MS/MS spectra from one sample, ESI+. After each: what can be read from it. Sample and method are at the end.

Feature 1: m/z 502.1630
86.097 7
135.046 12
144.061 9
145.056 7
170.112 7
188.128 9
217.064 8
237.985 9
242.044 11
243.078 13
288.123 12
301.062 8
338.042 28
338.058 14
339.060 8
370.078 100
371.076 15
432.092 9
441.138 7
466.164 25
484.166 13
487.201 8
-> Low-mass fragments fit 86.097 C5H12N+. Formula candidates: C22H29N3NaO7S+ 0.08. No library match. Eluted at 147 s.

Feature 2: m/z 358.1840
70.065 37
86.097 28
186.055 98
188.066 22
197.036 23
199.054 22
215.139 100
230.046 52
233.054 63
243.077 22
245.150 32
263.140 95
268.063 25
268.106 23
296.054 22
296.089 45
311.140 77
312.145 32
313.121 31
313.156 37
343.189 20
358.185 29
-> Low-mass fragments fit 86.097 C5H12N+, 70.065 C4H8N+. Often a marker: 86.097 (leucine or isoleucine immonium), 70.065 (proline immonium); isomers are possible. No formula scored well. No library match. Eluted at 160 s.

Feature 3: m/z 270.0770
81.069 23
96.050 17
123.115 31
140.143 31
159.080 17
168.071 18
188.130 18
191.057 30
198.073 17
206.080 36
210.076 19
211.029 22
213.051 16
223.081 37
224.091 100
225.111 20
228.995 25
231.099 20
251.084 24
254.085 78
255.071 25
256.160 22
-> Low-mass fragments fit 81.069 C6H9+. No formula scored well. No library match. Eluted at 145 s.

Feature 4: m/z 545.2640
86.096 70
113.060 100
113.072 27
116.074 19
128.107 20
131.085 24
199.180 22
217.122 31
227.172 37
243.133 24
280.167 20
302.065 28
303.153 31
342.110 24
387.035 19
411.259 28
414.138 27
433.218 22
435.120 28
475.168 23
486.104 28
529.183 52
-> Low-mass fragments fit 131.085 C10H11+, 86.096 C5H12N+. Often a marker: 86.096 (leucine or isoleucine immonium); isomers are possible. No formula scored well. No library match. Eluted at 150 s.

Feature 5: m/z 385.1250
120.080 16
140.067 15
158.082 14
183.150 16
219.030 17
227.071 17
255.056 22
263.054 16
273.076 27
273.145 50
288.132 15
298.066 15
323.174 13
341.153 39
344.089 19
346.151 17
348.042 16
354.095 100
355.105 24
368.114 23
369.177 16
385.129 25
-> Low-mass fragments fit 158.082 C7H12NO3+. No formula scored well. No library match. Eluted at 161 s.

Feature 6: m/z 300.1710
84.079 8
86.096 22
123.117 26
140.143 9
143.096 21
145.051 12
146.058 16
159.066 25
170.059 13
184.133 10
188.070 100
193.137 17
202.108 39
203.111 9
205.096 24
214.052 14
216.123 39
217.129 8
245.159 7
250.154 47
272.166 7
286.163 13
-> Low-mass fragments fit 140.143 C9H18N+, 123.117 C9H15+, 86.096 C5H12N+. Often a marker: 86.096 (leucine or isoleucine immonium); isomers are possible. No formula scored well. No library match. Eluted at 149 s.

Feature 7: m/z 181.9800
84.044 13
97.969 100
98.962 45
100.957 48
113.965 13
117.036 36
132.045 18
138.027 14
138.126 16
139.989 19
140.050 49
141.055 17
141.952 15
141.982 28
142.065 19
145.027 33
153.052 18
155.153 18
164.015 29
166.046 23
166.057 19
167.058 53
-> No formula scored well. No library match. Eluted at 158 s.

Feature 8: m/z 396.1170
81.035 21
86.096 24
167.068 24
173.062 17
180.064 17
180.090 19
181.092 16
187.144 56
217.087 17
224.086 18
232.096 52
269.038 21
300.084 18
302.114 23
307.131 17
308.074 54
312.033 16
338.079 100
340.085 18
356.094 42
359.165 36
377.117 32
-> No formula scored well. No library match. Eluted at 145 s.

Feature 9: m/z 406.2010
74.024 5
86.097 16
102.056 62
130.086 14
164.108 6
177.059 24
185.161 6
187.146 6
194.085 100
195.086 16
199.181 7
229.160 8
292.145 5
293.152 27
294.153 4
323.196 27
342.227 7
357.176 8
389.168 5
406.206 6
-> Low-mass fragments fit 164.108 C10H14NO+, 102.056 C4H8NO2+, 86.097 C5H12N+. Often a marker: 86.097 (leucine or isoleucine immonium); isomers are possible. Formula candidates: C17H32N3O6S+ 0.28. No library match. Eluted at 153 s.

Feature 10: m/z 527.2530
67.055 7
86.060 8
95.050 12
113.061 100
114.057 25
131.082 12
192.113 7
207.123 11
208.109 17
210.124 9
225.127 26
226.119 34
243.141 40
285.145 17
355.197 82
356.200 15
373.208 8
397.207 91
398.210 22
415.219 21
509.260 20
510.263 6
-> Low-mass fragments fit 131.082 C5H11N2O2+, 95.050 C6H7O+, 86.060 C4H8NO+, 67.055 C5H7+. No formula scored well. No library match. Eluted at 161 s.

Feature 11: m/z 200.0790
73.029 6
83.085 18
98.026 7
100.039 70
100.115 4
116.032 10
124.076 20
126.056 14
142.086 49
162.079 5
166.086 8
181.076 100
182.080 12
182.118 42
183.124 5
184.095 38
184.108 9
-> Low-mass fragments fit 124.076 C7H10NO+. No formula scored well. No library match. Eluted at 152 s.

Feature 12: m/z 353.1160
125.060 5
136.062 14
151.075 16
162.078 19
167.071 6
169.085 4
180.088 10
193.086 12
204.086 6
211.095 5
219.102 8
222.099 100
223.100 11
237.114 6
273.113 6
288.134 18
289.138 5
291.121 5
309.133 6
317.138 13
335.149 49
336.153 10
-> Precursor loses HCl to 317.138. Low-mass fragments fit 125.060 C7H9O2+. No formula scored well. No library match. Eluted at 144 s.

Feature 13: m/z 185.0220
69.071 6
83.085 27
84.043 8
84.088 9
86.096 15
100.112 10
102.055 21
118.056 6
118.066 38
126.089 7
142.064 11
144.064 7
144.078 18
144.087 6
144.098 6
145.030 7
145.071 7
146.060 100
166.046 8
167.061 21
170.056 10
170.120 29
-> No formula scored well. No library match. Eluted at 149 s.

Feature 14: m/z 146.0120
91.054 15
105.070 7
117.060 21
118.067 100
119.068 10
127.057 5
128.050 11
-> No formula scored well. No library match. Eluted at 153 s.

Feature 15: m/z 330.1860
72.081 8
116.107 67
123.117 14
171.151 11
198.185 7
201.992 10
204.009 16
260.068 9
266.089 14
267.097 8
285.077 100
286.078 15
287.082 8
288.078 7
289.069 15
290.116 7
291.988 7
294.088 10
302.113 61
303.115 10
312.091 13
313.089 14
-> Low-mass fragments fit 123.117 C9H15+, 72.081 C4H10N+. No formula scored well. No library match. Eluted at 156 s.

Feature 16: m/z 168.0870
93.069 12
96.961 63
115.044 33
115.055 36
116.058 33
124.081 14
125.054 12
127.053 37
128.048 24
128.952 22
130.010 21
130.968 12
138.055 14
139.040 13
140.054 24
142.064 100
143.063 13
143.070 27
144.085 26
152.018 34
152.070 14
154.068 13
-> No formula scored well. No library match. Eluted at 144 s.

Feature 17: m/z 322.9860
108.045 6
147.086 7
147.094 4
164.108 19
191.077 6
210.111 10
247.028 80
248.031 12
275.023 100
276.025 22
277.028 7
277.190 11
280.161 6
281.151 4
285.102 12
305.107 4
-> Low-mass fragments fit 108.045 C6H6NO+. No formula scored well. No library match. Eluted at 152 s.

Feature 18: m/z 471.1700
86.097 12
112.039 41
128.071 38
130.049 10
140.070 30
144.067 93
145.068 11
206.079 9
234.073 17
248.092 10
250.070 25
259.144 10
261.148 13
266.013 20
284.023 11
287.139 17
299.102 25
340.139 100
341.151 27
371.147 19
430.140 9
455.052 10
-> Low-mass fragments fit 144.067 C6H10NO3+, 128.071 C6H10NO2+, 86.097 C5H12N+. No formula scored well. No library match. Eluted at 157 s.

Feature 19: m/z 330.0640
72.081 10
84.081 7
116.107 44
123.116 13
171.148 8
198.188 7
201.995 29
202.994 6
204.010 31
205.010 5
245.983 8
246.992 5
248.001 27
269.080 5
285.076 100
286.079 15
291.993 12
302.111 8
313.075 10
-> Low-mass fragments fit 116.107 C6H14NO+, 84.081 C5H10N+, 72.081 C4H10N+. No formula scored well. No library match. Eluted at 157 s.

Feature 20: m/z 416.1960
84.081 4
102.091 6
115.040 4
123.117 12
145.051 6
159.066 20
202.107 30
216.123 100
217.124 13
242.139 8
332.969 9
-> Low-mass fragments fit 159.066 C7H11O4+, 145.051 C7H5N4+, 123.117 C9H15+. No formula scored well. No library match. Eluted at 155 s.

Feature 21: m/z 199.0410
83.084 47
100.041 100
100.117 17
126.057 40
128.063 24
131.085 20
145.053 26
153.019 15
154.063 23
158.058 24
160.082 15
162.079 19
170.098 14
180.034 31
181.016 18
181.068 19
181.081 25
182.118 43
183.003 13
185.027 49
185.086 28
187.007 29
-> No formula scored well. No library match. Eluted at 154 s.

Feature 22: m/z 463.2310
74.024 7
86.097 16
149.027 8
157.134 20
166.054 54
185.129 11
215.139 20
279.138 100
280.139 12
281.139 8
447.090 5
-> Low-mass fragments fit 86.097 C5H12N+, 74.024 C2H4NO2+. Often a marker: 86.097 (leucine or isoleucine immonium); isomers are possible. No formula scored well. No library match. Eluted at 145 s.

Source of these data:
Species: Lecanicillium psalliotae
Instrument: Xevo TQ MS
Medium: oats
Strain: H35
Study: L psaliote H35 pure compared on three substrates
